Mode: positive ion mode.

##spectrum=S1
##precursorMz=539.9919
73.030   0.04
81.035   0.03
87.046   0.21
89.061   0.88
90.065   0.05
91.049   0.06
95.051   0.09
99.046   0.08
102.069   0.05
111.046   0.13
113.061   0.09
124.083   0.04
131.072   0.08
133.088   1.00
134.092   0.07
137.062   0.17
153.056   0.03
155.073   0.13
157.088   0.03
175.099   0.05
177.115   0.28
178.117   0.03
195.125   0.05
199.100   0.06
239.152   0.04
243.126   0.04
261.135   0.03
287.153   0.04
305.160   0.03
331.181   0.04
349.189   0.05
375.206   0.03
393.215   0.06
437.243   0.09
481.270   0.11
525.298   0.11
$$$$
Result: Small ions: 113.061 C6H9O2+, 99.046 C5H7O2+, 95.051 C6H7O+, 89.061 C4H9O2+, 87.046 C4H7O2+. Often a marker: 89.061 (polyethylene glycol unit); isomers are possible. No formula scored well. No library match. Eluted at 278 s.

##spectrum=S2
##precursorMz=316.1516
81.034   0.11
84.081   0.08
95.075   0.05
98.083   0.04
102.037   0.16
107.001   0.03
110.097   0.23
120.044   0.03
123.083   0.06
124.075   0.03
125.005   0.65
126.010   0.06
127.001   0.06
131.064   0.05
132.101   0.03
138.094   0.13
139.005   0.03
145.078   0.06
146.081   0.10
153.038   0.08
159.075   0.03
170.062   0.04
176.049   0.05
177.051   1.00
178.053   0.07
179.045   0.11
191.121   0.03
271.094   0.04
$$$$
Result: Small ions: 146.081 C6H12NO3+, 110.097 C7H12N+, 84.081 C5H10N+. Candidate ion formulas, none certain: C14H26N3OS2+ 0.08. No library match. Eluted at 45 s.

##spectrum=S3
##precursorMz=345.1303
93.044   0.03
113.047   0.10
120.043   0.21 (C7H6NO+)
121.042   0.05
134.060   0.05 (C8H8NO+)
135.070   0.03
138.067   0.09 (C6H8N3O+)
139.049   0.05 (C6H7N2O2+)
150.055   0.03
151.063   0.04
152.057   0.21 (C5H6N5O+)
154.063   0.03
163.062   0.22 (C7H7N4O+)
165.065   0.22 (C8H9N2O2+)
166.072   0.37 (C6H8N5O+)
167.043   0.07
167.078   0.03
180.088   1.00 (C7H10N5O+)
181.070   0.04
181.091   0.10
185.079   0.03
208.083   0.22 (C8H10N5O2+)
271.128   0.04
273.143   0.07 (C13H17N6O+ (loss of C2O3))
299.125   0.77 (C14H15N6O2+ (loss of CH2O2))
300.128   0.09
317.135   0.07 (C14H17N6O3+ (loss of CO))
327.121   0.56 (C15H15N6O3+ (loss of H2O))
328.121   0.08
$$$$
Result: [M+H]+ of C15H16N6O4; best candidate, uncertain: Nc1nc2c(c(=O)[nH]1)N(C=O)C(CNc1ccc(C(=O)O)cc1)CN2. Eluted at 142 s.
Candidates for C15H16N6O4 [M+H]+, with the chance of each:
Nc1nc2c(c(=O)[nH]1)N(C=O)C(CNc1ccc(C(=O)O)cc1)CN2 0.70
Nc1nc2c(c(=O)[nH]1)NC(CN(C=O)c1ccc(C(=O)O)cc1)CN2 0.05
not listed 0.25

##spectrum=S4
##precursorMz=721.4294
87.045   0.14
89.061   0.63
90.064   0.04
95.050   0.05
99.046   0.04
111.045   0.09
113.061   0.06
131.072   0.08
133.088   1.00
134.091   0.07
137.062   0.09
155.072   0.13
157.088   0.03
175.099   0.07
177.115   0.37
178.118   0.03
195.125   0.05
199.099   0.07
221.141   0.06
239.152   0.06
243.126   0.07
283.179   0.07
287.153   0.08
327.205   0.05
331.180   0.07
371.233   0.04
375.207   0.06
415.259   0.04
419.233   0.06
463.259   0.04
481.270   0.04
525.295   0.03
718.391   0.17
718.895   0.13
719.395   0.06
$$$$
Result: Small ions: 113.061 C6H9O2+, 111.045 C6H7O2+, 89.061 C4H9O2+, 87.045 C4H7O2+. Often a marker: 89.061 (polyethylene glycol unit); isomers are possible. No formula scored well. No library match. Eluted at 271 s.

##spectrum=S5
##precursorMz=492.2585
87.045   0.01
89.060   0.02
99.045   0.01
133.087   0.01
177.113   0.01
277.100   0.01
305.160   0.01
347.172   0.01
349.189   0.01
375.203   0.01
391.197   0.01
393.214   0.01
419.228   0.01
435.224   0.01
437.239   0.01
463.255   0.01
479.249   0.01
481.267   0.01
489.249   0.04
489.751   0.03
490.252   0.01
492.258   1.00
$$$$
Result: Small ions: 89.060 C4H9O2+, 87.045 C4H7O2+. Often a marker: 89.060 (polyethylene glycol unit); isomers are possible. No formula scored well. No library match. Eluted at 258 s.

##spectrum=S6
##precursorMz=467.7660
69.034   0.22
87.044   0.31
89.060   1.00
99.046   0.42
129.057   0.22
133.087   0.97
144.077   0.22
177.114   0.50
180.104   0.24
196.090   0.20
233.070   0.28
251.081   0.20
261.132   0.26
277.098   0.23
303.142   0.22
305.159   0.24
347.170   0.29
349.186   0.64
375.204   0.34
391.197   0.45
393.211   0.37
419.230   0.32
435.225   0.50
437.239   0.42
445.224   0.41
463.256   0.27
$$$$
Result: Small ions: 89.060 C4H9O2+, 87.044 C4H7O2+. Often a marker: 89.060 (polyethylene glycol unit); isomers are possible. No formula scored well. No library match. Eluted at 255 s.

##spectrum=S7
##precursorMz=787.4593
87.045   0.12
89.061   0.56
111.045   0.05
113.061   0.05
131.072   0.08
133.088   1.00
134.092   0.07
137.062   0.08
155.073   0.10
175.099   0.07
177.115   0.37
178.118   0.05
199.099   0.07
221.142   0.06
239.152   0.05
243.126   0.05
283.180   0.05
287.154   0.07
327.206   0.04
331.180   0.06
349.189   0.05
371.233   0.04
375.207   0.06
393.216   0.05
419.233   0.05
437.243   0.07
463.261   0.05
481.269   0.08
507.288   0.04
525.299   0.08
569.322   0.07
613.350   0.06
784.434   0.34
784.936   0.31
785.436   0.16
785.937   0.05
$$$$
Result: Small ions: 113.061 C6H9O2+, 111.045 C6H7O2+, 89.061 C4H9O2+, 87.045 C4H7O2+. Often a marker: 89.061 (polyethylene glycol unit); isomers are possible. No formula scored well. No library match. Eluted at 276 s.

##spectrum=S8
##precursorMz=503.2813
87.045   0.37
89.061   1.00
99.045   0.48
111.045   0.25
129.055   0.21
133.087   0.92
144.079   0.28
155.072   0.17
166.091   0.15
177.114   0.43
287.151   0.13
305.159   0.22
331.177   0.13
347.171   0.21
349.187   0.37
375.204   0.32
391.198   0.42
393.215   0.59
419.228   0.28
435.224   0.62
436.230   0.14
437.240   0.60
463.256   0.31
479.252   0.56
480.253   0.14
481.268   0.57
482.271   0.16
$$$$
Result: Small ions: 111.045 C6H7O2+, 99.045 C5H7O2+, 89.061 C4H9O2+, 87.045 C4H7O2+. Often a marker: 89.061 (polyethylene glycol unit); isomers are possible. Candidate ion formulas, none certain: C25H43O10+ 0.09. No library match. Eluted at 261 s.

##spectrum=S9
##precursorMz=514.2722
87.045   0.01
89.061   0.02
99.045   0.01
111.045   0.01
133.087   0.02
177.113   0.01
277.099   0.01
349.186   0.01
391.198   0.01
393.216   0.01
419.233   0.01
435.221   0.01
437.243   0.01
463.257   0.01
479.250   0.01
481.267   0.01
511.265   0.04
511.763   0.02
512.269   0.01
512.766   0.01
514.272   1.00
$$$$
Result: Small ions: 89.061 C4H9O2+, 87.045 C4H7O2+. Often a marker: 89.061 (polyethylene glycol unit); isomers are possible. No formula scored well. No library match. Eluted at 261 s.

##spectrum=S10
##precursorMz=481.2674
69.035   0.16 (C4H5O+)
83.050   0.13 (C5H7O+)
87.045   0.31 (C4H7O2+)
89.060   1.00 (C4H9O2+)
99.045   0.58 (C5H7O2+)
111.045   0.27 (C6H7O2+)
133.087   0.74
144.078   0.14
155.071   0.18 (C8H11O3+)
177.113   0.30 (C8H17O4+)
261.132   0.12
287.148   0.12 (C12H24NaO6+)
303.144   0.15 (C12H24NaO7+)
305.159   0.24 (C12H26NaO7+)
331.176   0.16 (C14H28NaO7+)
347.170   0.31 (C14H28NaO8+)
349.187   0.45
375.203   0.27
391.198   0.55
392.201   0.12
393.214   0.55 (C18H33O9+ (loss of C2H9NaO2))
419.229   0.38
435.224   0.59 (C18H36NaO10+ (loss of C2H6O))
436.226   0.17
437.239   0.64
438.242   0.19
463.257   0.34
479.251   0.64
481.266   0.64 (C20H42NaO11+ precursor)
$$$$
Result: Tentative composition C20H42NaO11+. Eluted at 257 s.
Candidates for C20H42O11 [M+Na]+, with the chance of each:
decaethylene glycol, OCCOCCOCCOCCOCCOCCOCCOCCOCCOCCO 0.37
not listed 0.63

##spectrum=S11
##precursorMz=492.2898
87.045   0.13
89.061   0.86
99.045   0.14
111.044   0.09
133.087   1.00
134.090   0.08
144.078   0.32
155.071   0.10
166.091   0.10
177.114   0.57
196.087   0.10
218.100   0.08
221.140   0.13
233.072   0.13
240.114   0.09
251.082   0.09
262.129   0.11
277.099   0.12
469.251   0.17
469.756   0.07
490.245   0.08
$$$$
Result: Small ions: 99.045 C5H7O2+, 89.061 C4H9O2+, 87.045 C4H7O2+. Often a marker: 89.061 (polyethylene glycol unit); isomers are possible. No formula scored well. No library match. Eluted at 261 s.

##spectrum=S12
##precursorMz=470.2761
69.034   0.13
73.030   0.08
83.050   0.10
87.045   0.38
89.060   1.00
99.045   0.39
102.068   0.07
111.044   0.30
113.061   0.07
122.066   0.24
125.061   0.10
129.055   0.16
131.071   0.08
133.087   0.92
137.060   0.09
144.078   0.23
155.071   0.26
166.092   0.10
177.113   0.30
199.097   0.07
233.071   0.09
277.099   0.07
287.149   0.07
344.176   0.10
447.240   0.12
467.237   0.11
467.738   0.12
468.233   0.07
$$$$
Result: Small ions: 113.061 C6H9O2+, 89.060 C4H9O2+, 87.045 C4H7O2+, 73.030 C3H5O2+. Often a marker: 89.060 (polyethylene glycol unit); isomers are possible. No formula scored well. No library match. Eluted at 258 s.

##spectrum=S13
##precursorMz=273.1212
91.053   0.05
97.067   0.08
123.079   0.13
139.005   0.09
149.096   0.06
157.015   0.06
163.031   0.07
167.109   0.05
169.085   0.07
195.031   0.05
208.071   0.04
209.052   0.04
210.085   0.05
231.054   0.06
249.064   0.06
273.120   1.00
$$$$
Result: Composition C13H18N2NaO3+; not identified further. Another ion of the same compound would help confirm this. Eluted at 204 s.

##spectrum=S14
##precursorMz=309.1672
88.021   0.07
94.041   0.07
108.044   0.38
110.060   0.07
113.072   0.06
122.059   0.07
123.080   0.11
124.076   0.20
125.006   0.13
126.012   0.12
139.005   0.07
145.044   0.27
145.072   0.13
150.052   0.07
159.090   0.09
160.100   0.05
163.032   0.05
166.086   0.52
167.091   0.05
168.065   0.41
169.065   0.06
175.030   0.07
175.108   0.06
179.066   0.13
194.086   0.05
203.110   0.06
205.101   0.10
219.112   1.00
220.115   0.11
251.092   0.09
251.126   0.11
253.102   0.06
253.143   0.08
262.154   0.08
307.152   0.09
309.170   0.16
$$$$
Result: Tentative composition C17H25O5+. The call may need more than this one scan. Some main peaks are unassigned, so the spectrum may be mixed. Eluted at 192 s.

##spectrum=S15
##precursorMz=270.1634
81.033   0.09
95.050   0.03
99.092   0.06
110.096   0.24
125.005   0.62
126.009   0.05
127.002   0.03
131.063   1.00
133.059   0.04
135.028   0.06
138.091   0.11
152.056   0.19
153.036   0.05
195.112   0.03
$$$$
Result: Small ions: 99.092 C5H11N2+. Candidate ion formulas, none certain: C13H24N3OS+ 0.10. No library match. Eluted at 22 s.

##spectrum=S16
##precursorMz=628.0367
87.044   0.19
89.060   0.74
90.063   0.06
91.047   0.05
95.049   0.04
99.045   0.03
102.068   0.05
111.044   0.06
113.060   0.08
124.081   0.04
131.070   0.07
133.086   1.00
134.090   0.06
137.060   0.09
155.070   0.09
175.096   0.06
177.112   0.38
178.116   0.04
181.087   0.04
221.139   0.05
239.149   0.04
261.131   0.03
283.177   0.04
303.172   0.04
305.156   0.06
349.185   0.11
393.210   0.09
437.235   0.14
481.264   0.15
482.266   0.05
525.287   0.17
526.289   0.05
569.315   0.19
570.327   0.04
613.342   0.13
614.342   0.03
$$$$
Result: Small ions: 89.060 C4H9O2+, 87.044 C4H7O2+. Often a marker: 89.060 (polyethylene glycol unit); isomers are possible. No formula scored well. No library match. Eluted at 287 s.

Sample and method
Organism: Homo sapiens
Instrument: maXis
Preparation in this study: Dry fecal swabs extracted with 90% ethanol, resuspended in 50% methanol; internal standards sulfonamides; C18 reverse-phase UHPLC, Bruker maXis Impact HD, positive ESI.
Material: feces (swab extract)
Extract: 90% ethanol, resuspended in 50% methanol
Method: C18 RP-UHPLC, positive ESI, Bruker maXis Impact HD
Title: feeding study
